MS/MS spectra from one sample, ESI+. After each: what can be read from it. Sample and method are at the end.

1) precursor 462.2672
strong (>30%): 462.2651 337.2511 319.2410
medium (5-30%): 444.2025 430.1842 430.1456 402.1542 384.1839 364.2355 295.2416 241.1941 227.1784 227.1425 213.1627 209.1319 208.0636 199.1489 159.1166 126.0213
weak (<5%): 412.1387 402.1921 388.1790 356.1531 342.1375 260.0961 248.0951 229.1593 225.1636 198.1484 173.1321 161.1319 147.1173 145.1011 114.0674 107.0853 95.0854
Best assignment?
Ion formula probably C26H40NO4S+. (p = 0.64). RT = 6.2 min.
Assigned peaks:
462.2651: precursor
337.2511: C24H33O+
319.2410: C24H31+
241.1941: C18H25+
227.1784: C17H23+
227.1425: C16H19O+
225.1636: C17H21+
213.1627: C16H21+
209.1319: C16H17+
208.0636: C7H14NO4S+
198.1484: C11H20NO2+
173.1321: C13H17+
161.1319: C12H17+
159.1166: C12H15+
145.1011: C11H13+
126.0213: C2H8NO3S+
95.0854: C7H11+

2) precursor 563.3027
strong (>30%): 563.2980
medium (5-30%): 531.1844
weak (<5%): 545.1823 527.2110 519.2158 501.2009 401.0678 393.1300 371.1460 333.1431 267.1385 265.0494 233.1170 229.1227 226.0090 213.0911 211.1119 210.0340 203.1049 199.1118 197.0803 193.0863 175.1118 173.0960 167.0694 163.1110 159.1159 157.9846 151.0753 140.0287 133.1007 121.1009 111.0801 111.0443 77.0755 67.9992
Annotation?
The ion is C25H48NaO12+. This ion alone may not settle the call. RT = 6.6 min

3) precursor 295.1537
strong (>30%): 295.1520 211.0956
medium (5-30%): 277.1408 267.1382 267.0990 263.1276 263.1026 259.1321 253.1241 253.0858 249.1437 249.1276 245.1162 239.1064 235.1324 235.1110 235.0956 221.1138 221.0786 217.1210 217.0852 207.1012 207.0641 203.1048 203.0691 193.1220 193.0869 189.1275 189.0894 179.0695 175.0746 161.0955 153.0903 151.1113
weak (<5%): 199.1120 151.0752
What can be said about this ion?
Likely formula C16H22O5 ([M+H]+, ion C16H23O5+). (p = 0.84). RT = 6.1 min.
Assigned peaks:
295.1520: precursor
259.1321: C16H19O3+
245.1162: C15H17O3+
235.1324: C14H19O3+
235.0956: C13H15O4+
217.1210: C14H17O2+
217.0852: C13H13O3+
211.0956: C11H15O4+
207.1012: C12H15O3+
207.0641: C11H11O4+
203.1048: C13H15O2+
193.1220: C12H17O2+
189.0894: C12H13O2+
179.0695: C10H11O3+
175.0746: C11H11O2+
161.0955: C11H13O+
153.0903: C9H13O2+
151.1113: C10H15O+
151.0752: C9H11O2+

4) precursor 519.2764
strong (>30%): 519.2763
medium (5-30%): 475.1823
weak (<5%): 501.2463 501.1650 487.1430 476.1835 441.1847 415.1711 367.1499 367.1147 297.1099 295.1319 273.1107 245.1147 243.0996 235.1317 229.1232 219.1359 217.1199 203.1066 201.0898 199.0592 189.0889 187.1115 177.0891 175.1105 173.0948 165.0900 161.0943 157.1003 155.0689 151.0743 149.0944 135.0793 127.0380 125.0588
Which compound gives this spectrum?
Ion formula probably C23H44NaO11+. This ion alone may not settle the call. RT = 6.5 min

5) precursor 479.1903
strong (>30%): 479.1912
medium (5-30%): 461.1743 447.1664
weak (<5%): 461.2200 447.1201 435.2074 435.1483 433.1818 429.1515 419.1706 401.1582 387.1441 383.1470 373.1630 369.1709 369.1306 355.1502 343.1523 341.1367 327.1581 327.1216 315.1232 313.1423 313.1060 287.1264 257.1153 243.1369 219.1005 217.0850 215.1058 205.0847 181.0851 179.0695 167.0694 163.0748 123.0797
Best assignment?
Ion formula probably C24H31O10+. (p = 0.84). RT = 6.1 min.
Assigned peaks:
479.1912: precursor
429.1515: C23H25O8+
401.1582: C22H25O7+
383.1470: C22H23O6+
373.1630: C21H25O6+
369.1306: C21H21O6+
343.1523: C20H23O5+
341.1367: C20H21O5+
327.1581: C20H23O4+
327.1216: C19H19O5+
313.1423: C19H21O4+
313.1060: C18H17O5+
287.1264: C17H19O4+
257.1153: C16H17O3+
243.1369: C16H19O2+
219.1005: C13H15O3+
217.0850: C13H13O3+
215.1058: C14H15O2+
205.0847: C12H13O3+
181.0851: C10H13O3+
179.0695: C10H11O3+
167.0694: C9H11O3+
163.0748: C10H11O2+
123.0797: C8H11O+

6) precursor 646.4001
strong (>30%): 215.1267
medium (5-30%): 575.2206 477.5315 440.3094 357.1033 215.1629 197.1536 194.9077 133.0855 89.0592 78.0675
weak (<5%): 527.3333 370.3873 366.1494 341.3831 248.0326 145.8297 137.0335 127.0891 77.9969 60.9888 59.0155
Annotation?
Ion formula probably C29H60NO14+. This ion alone may not settle the call. (p = 0.85). RT = 6.7 min.
Assigned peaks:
215.1629: C12H23O3+
215.1267: C11H19O4+
197.1536: C12H21O2+
133.0855: C6H13O3+
89.0592: C4H9O2+

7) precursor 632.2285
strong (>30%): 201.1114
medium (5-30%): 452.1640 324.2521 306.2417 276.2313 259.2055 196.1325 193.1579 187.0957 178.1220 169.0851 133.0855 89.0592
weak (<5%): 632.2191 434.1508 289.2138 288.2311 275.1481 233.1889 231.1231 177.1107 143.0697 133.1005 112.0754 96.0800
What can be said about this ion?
Mass differences fit C6H12O6 to 452.1640. Small ions: 169.0851 C9H13O3+, 133.0855 C6H13O3+, 89.0592 C4H9O2+. RT = 6.2 min

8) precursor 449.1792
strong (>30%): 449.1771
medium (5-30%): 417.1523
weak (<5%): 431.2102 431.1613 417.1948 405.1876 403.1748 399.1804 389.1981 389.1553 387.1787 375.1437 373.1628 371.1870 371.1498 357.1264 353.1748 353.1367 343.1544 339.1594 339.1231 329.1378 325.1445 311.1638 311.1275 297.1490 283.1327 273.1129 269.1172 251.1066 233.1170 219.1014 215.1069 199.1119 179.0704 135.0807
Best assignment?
Ion formula probably C23H29O9+. A better scan would help confirm this. RT = 6.4 min

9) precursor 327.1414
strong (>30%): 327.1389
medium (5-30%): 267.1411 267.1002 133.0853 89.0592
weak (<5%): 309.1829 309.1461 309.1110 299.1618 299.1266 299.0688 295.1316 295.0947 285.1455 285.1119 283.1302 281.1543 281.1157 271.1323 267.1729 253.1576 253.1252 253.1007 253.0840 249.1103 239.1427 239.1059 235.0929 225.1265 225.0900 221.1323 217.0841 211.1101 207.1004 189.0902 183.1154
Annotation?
Ion formula probably C14H24NaO7+. A better scan would help confirm this. RT = 6.3 min

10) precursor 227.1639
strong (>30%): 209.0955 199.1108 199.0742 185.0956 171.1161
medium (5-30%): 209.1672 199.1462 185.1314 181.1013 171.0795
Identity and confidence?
Ion formula probably C13H23O3+. A better scan would help confirm this. RT = 6.3 min

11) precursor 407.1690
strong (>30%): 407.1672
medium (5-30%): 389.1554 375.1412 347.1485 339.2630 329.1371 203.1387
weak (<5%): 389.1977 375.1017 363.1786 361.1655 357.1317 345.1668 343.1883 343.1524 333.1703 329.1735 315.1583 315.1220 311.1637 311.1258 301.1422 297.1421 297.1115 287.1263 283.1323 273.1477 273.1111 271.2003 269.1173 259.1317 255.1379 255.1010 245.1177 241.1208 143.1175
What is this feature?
The ion is C21H27O8+. A better scan would help confirm this. (p = 0.95). RT = 6.2 min.
Assigned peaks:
407.1672: precursor
375.1412: C20H23O7+
363.1786: C20H27O6+
357.1317: C20H21O6+
343.1524: C20H23O5+
329.1735: C20H25O4+
329.1371: C19H21O5+
315.1583: C19H23O4+
315.1220: C18H19O5+
311.1258: C19H19O4+
301.1422: C18H21O4+
297.1115: C18H17O4+
287.1263: C17H19O4+
283.1323: C18H19O3+
273.1477: C17H21O3+
273.1111: C16H17O4+
259.1317: C16H19O3+
255.1010: C16H15O3+
241.1208: C16H17O2+

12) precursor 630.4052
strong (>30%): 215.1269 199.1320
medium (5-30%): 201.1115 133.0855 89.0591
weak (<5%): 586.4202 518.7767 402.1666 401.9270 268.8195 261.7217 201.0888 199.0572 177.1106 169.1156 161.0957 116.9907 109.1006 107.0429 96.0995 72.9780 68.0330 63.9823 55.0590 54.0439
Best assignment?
Likely formula C29H56O13 ([M+NH4]+, ion C29H60NO13+). (p = 0.83). RT = 6.6 min.
Assigned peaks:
215.1269: C11H19O4+
201.1115: C10H17O4+
199.1320: C11H19O3+
133.0855: C6H13O3+
89.0591: C4H9O2+

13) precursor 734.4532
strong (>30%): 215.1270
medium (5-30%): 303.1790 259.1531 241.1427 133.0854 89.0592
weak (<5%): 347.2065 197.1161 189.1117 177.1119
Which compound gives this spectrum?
Likely formula C33H64O16 ([M+NH4]+, ion C33H68NO16+). (p = 0.87). RT = 6.2 min.
Assigned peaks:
303.1790: C15H27O6+
259.1531: C13H23O5+
241.1427: C13H21O4+
215.1270: C11H19O4+
133.0854: C6H13O3+
89.0592: C4H9O2+

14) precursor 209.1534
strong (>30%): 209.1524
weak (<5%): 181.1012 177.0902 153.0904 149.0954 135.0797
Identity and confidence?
Likely formula C13H20O2 ([M+H]+, ion C13H21O2+). (p = 0.79). RT = 6.3 min.
Assigned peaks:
209.1524: precursor
153.0904: C9H13O2+
149.0954: C10H13O+
135.0797: C9H11O+

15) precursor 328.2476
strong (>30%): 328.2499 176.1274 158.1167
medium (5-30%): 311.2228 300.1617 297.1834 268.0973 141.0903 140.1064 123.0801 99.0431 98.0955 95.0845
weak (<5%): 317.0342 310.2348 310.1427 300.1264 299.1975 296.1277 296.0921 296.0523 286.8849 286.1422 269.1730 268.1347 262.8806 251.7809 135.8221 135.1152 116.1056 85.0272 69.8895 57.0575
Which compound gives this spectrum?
Candidate ion formulas, none certain: C18H34NO4+, score 0.94. The first would be C18H33NO4 as [M+H]+. Assuming C18H34NO4+: fragment formulas: 176.1274 C8H18NO3+, 158.1167 C8H16NO2+, 141.0903 C8H13O2+, 140.1064 C8H14NO+, 123.0801 C8H11O+, 99.0431 C5H7O2+, 98.0955 C6H12N+, 95.0845 C7H11+, 85.0272 C4H5O2+. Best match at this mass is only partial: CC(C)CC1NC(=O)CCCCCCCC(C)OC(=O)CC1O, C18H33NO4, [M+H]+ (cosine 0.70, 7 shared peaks). RT = 6.7 min

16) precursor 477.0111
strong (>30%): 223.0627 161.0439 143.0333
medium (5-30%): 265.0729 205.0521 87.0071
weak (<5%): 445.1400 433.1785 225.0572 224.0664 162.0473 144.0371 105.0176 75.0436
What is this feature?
Small ions: 161.0439 C6H9O5+, 143.0333 C6H7O4+, 87.0071 C3H3O3+. RT = 6.2 min

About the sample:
Source given for the study: environmental samples
Mass spectrometer: LTQ Orbitrap Elite
Material: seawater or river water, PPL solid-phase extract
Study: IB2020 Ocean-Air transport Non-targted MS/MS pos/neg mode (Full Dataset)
